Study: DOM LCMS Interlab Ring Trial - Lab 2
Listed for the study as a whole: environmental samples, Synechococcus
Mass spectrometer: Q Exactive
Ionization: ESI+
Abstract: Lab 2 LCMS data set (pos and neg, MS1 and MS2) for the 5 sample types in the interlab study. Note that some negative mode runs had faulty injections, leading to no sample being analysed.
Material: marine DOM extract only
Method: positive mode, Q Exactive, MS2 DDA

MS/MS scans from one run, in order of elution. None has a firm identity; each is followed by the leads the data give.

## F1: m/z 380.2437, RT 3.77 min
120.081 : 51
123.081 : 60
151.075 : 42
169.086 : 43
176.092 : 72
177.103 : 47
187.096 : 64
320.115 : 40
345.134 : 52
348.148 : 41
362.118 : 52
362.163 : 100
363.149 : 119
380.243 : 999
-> Small ions: 120.081 C8H10N+. Formula: undetermined. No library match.

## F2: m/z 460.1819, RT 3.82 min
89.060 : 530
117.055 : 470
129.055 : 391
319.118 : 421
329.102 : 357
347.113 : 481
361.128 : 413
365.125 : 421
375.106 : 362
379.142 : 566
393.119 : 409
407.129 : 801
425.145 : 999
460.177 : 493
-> Ion formula probably C20H30NO11+. Confidence 0.81.
Assigned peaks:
460.177 C20H30NO11+ (precursor)
425.145 C20H25O10+
393.119 C19H21O9+
361.128 C19H21O7+
347.113 C18H19O7+
329.102 C18H17O6+
319.118 C17H19O6+
129.055 C6H9O3+
117.055 C5H9O3+
89.060 C4H9O2+

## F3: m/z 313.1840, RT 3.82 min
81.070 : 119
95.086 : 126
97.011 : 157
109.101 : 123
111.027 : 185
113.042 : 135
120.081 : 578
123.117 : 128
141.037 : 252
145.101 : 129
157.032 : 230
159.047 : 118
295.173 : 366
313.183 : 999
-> Neutral losses: H2O to 295.173. Small ions: 123.117 C9H15+, 109.101 C8H13+, 95.086 C7H11+, 81.070 C6H9+. Formula: undetermined. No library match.
